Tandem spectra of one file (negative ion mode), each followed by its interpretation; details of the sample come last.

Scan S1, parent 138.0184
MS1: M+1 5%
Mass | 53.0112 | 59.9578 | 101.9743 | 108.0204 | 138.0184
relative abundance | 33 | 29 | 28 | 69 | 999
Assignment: Likely inorganic or metal-containing ion. A better scan would help confirm this. Confidence 0.78. Elutes at 31.9 min. Collision energy 21.5.

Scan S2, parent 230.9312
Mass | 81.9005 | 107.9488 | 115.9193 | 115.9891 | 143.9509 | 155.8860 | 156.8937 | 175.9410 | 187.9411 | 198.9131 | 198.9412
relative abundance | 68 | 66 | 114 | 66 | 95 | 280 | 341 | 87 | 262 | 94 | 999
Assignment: Likely inorganic or metal-containing ion. Confidence 0.80. Elutes at 31.9 min. Collision energy 21.5.

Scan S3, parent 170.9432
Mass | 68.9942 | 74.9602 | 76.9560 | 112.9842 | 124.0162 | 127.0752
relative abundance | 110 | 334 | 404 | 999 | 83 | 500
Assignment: Likely inorganic or metal-containing ion. Confidence 0.80. The spectrum may be mixed. Elutes at 31.9 min. Collision energy 21.5.

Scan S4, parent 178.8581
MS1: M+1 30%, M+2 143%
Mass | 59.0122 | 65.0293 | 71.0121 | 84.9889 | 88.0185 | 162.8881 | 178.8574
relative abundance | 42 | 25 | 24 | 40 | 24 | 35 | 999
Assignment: Likely inorganic or metal-containing ion. A better scan would help confirm this. Confidence 0.78. Elutes at 31.9 min. Collision energy 21.5.

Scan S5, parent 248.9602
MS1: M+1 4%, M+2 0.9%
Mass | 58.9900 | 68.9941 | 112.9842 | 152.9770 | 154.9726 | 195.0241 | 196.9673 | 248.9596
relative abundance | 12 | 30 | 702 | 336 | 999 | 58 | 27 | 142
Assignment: Likely inorganic or metal-containing ion. Confidence 0.80. Elutes at 31.9 min. Collision energy 21.5.

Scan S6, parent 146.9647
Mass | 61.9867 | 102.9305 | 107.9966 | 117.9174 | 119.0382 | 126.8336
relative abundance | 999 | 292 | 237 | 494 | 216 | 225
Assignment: Likely inorganic or metal-containing ion. Confidence 0.80. The spectrum may be mixed. Elutes at 31.9 min. Collision energy 21.5.

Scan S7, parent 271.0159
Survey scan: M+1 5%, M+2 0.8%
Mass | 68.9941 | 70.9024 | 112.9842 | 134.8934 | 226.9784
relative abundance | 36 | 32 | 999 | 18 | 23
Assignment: Likely inorganic or metal-containing ion. Confidence 0.80. Elutes at 31.9 min. Collision energy 21.5.

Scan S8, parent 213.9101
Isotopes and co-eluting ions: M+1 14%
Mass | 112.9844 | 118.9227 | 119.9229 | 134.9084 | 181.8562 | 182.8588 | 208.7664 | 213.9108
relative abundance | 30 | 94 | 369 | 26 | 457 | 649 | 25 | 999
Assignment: Likely inorganic or metal-containing ion. Confidence 0.80. Elutes at 31.9 min. Collision energy 21.5.

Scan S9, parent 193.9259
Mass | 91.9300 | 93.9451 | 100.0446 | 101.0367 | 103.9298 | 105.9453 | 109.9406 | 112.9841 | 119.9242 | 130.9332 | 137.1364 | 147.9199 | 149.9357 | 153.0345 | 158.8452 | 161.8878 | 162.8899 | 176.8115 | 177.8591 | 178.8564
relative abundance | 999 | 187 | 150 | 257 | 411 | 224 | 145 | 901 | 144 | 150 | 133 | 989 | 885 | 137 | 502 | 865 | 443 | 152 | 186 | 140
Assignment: Likely inorganic or metal-containing ion. Confidence 0.80. The spectrum may be mixed. Elutes at 31.9 min. Collision energy 21.5.

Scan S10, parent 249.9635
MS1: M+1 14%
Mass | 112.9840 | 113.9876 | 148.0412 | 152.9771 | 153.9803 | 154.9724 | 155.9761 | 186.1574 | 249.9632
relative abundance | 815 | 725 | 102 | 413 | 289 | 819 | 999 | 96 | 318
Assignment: Likely inorganic or metal-containing ion. Confidence 0.80. Elutes at 31.9 min. Collision energy 21.5.

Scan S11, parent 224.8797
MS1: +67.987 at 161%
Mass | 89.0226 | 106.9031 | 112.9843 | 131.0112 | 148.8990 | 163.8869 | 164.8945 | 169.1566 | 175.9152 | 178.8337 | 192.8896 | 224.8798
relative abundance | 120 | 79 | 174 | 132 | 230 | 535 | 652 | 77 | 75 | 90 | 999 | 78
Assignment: Likely inorganic or metal-containing ion. Confidence 0.80. Elutes at 31.9 min. Collision energy 21.5.

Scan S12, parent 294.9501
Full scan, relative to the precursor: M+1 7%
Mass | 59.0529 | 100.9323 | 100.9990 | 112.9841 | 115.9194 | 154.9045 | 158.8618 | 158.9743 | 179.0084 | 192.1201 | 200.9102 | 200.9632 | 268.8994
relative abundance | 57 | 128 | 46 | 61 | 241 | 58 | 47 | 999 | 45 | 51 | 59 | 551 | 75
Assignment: Likely inorganic or metal-containing ion. Confidence 0.80. Elutes at 31.9 min. Collision energy 21.5.

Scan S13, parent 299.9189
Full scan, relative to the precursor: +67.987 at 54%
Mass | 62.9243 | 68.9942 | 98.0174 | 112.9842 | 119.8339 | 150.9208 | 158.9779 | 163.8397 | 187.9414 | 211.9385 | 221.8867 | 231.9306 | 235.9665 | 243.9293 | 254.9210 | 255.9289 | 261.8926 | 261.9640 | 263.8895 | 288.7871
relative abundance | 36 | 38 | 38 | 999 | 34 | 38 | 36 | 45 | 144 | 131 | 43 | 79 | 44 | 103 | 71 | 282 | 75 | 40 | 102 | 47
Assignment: Likely inorganic or metal-containing ion. Confidence 0.80. Elutes at 31.9 min. Collision energy 21.5.

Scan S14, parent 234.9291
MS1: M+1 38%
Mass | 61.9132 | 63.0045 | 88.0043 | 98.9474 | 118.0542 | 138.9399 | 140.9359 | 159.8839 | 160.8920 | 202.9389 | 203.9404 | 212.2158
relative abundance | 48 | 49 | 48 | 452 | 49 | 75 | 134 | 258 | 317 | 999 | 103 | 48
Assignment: Likely inorganic or metal-containing ion. Confidence 0.80. Elutes at 31.9 min. Collision energy 21.5.

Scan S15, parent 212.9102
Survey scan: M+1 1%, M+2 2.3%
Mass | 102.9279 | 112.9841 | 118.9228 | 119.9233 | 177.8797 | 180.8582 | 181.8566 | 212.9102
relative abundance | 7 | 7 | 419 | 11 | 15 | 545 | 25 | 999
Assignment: Likely inorganic or metal-containing ion. Confidence 0.80. Elutes at 31.9 min. Collision energy 21.5.

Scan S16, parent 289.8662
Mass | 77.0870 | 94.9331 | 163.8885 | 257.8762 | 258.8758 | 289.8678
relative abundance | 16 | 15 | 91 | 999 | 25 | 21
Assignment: Likely inorganic or metal-containing ion. A better scan would help confirm this. Confidence 0.78. Elutes at 32.0 min. Collision energy 21.5.

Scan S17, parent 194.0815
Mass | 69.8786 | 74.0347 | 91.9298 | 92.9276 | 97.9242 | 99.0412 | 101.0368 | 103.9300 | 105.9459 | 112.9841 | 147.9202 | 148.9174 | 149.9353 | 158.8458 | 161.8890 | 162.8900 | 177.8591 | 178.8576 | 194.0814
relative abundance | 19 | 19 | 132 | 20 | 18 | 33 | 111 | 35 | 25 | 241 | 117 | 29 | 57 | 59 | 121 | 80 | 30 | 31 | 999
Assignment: Likely inorganic or metal-containing ion. A better scan would help confirm this. Confidence 0.78. The spectrum may be mixed. Elutes at 32.0 min. Collision energy 21.5.

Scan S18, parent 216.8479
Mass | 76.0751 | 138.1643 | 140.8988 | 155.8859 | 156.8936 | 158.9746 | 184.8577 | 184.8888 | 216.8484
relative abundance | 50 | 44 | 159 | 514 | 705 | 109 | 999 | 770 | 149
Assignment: Likely inorganic or metal-containing ion. Confidence 0.80. The spectrum may be mixed. Elutes at 32.0 min. Collision energy 21.5.

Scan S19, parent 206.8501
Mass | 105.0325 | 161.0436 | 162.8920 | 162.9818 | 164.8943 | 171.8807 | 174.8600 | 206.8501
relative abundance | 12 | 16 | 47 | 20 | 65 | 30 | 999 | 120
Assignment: Likely inorganic or metal-containing ion. Confidence 0.80. Elutes at 32.0 min. Collision energy 21.5.

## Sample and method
Species: Solanum lycopersicum
Instrument: Thermo Q Exactive Plus Orbitrap
Extract: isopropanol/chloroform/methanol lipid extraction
Strain: Moneymaker
Treatment: control (no waterlogging)
Method: C30 reversed phase, negative mode
Material: roots
Run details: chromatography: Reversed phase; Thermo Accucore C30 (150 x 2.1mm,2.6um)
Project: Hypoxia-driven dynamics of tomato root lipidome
